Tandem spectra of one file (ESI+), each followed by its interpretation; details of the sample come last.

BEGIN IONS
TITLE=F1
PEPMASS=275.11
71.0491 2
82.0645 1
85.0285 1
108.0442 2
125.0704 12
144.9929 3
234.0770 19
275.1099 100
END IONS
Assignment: By mass alone: 108.0442 C6H6NO+, 85.0285 C4H5O2+, 71.0491 C4H7O+. RT 8.4 min.

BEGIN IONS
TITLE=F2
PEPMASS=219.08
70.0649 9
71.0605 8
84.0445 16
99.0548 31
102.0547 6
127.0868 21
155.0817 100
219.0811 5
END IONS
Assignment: By mass alone: 155.0817 C7H11N2O2+, 127.0868 C6H11N2O+, 99.0548 C4H7N2O+. RT 7.8 min.

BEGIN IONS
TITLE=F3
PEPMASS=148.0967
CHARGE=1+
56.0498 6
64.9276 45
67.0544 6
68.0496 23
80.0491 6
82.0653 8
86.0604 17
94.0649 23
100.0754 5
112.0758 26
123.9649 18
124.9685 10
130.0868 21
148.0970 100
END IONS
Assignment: By mass alone: 86.0604 C4H8NO+, 82.0653 C5H8N+, 56.0498 C3H6N+. RT 15.6 min.

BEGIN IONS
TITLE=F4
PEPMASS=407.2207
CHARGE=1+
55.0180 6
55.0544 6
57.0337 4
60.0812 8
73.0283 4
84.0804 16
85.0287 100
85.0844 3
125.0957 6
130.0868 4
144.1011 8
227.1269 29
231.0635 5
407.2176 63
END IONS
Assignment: By mass alone: 85.0287 C4H5O2+, 84.0804 C5H10N+, 60.0812 C3H10N+. RT 8.6 min.

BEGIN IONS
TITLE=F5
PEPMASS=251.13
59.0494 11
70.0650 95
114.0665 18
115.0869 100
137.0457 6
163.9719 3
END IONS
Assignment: By mass alone: 114.0665 C4H8N3O+, 70.0650 C4H8N+, 59.0494 C3H7O+. RT 9.5 min.

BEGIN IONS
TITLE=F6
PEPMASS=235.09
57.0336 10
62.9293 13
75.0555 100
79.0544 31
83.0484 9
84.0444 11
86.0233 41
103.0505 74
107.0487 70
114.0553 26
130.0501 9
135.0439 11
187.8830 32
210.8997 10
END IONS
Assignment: By mass alone: 107.0487 C7H7O+, 79.0544 C6H7+, 75.0555 C2H7N2O+. RT 10.8 min.

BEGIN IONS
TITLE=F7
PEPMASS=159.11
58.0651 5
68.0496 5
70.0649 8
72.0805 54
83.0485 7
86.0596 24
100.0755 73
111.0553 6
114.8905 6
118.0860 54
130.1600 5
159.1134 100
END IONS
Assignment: No annotation. RT 10.0 min.

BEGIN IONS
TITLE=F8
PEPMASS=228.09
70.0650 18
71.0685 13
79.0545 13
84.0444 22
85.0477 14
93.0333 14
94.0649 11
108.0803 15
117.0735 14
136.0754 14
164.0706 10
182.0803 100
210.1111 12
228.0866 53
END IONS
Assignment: By mass alone: 108.0803 C7H10N+, 84.0444 C4H6NO+, 70.0650 C4H8N+. RT 8.1 min.

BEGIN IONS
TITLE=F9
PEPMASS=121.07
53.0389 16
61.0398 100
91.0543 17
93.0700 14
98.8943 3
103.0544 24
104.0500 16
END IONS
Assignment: Possibly a dimer of the ion at 61.0398. RT 10.8 min.

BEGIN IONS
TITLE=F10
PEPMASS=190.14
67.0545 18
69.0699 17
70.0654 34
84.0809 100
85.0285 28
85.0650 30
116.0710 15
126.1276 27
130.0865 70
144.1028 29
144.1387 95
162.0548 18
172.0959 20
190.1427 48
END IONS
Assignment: Unknown. RT 7.5 min.

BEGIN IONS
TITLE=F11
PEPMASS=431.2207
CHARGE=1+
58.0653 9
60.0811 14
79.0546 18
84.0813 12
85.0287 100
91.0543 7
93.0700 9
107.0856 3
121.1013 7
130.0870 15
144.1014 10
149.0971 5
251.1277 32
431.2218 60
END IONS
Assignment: By mass alone: 85.0287 C4H5O2+, 79.0546 C6H7+, 60.0811 C3H10N+. RT 8.4 min.

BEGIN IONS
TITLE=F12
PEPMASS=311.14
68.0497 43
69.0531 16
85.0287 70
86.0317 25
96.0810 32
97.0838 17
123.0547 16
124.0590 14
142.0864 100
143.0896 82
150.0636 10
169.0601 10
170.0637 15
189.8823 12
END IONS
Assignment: By mass alone: 142.0864 C7H12NO2+, 85.0287 C4H5O2+, 68.0497 C4H6N+. RT 7.8 min.

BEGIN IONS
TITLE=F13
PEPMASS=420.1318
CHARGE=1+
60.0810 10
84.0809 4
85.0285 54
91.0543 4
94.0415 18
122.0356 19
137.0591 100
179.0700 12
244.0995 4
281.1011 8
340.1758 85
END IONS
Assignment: By mass alone: 85.0285 C4H5O2+, 60.0810 C3H10N+. RT 8.4 min.

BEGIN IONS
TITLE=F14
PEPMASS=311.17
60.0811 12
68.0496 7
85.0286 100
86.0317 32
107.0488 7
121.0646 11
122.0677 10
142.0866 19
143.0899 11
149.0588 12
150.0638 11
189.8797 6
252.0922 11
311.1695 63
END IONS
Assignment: By mass alone: 142.0866 C7H12NO2+, 85.0286 C4H5O2+, 60.0811 C3H10N+. RT 7.9 min.

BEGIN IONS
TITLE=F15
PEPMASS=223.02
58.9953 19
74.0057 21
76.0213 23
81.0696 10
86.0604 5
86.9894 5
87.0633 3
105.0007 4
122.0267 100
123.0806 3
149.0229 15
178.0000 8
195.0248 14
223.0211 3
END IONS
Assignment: Not annotated. RT 8.4 min.

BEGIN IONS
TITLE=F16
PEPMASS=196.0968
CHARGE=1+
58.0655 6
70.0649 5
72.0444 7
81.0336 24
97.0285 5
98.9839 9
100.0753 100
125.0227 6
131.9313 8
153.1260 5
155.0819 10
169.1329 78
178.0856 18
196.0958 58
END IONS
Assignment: By mass alone: 155.0819 C7H11N2O2+, 100.0753 C5H10NO+, 81.0336 C5H5O+. RT 6.9 min.

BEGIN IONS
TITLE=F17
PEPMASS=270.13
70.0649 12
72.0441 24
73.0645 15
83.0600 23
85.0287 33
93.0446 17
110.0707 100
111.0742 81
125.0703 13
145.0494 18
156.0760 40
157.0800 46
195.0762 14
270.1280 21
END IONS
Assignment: By mass alone: 145.0494 C6H9O4+, 85.0287 C4H5O2+, 72.0441 C3H6NO+. RT 8.5 min.

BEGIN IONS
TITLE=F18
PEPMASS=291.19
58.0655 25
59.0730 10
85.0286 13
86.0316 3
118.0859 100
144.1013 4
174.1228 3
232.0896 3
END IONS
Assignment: By mass alone: 118.0859 C5H12NO2+, 85.0286 C4H5O2+, 58.0655 C3H8N+. RT 10.1 min.

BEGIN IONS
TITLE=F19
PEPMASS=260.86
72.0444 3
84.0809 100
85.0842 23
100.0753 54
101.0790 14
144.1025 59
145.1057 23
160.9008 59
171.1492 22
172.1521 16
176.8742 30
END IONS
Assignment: Unknown. RT 15.0 min.

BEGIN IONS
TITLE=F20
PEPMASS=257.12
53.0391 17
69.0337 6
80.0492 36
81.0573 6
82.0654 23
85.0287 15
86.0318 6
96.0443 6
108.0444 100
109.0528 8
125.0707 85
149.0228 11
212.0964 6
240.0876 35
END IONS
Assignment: By mass alone: 85.0287 C4H5O2+, 69.0337 C4H5O+, 53.0391 C4H5+. RT 8.3 min.

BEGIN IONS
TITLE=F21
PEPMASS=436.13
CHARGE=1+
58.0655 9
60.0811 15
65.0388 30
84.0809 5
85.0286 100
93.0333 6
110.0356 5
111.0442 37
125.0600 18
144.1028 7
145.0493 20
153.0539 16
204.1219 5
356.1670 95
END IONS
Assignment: By mass alone: 111.0442 C6H7O2+, 85.0286 C4H5O2+, 65.0388 C5H5+. RT 10.9 min.

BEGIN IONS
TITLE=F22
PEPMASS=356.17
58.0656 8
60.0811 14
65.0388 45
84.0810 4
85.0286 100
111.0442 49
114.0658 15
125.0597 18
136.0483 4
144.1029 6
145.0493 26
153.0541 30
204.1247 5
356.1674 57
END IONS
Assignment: By mass alone: 111.0442 C6H7O2+, 85.0286 C4H5O2+, 65.0388 C5H5+. RT 9.1 min.

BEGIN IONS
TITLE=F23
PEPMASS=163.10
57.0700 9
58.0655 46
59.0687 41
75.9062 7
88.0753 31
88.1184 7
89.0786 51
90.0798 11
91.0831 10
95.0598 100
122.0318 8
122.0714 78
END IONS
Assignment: By mass alone: 58.0655 C3H8N+, 57.0700 C4H9+. RT 10.6 min.

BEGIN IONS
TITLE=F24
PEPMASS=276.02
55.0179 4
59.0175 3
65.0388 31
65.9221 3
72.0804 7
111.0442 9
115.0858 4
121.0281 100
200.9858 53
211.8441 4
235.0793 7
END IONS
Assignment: By mass alone: 72.0804 C4H10N+, 65.0388 C5H5+. RT 13.9 min.

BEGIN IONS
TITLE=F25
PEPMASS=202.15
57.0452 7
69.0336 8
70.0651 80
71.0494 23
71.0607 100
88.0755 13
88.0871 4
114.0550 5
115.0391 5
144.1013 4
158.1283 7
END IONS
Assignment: Unassigned. RT 9.5 min.

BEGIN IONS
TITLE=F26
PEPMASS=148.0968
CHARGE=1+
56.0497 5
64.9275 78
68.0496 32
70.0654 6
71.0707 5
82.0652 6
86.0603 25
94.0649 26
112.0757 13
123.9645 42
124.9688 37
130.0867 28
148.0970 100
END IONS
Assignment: By mass alone: 130.0867 C6H12NO2+, 86.0603 C4H8NO+, 70.0654 C4H8N+. RT 14.5 min.

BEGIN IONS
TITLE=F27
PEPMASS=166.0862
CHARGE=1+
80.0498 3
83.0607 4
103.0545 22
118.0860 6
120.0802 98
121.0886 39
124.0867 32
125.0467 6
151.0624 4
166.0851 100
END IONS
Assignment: By mass alone: 124.0867 C6H10N3+, 103.0545 C8H7+. RT 10.0 min.

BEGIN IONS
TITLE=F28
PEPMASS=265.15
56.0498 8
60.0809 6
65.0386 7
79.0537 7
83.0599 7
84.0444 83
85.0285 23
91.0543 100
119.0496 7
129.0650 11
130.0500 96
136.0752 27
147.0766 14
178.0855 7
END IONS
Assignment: By mass alone: 147.0766 C5H11N2O3+, 130.0500 C5H8NO3+, 84.0444 C4H6NO+. RT 7.9 min.

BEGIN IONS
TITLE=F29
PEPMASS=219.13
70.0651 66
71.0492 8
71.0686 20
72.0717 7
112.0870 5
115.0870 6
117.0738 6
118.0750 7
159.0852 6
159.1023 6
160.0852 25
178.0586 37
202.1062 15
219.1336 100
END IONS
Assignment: Unassigned. RT 12.0 min.

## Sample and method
Organism: Homo sapiens
Mass spectrometer: Q Exactive
Preparation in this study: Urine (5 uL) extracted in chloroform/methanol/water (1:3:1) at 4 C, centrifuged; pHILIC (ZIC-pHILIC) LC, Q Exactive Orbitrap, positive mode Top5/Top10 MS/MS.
Clinical group: resistant hypertension patients
Method: pHILIC, Q Exactive, positive mode MS/MS
Extract: chloroform/methanol/water (1:3:1)
Smoking: ExSmoker
Material: urine
Study: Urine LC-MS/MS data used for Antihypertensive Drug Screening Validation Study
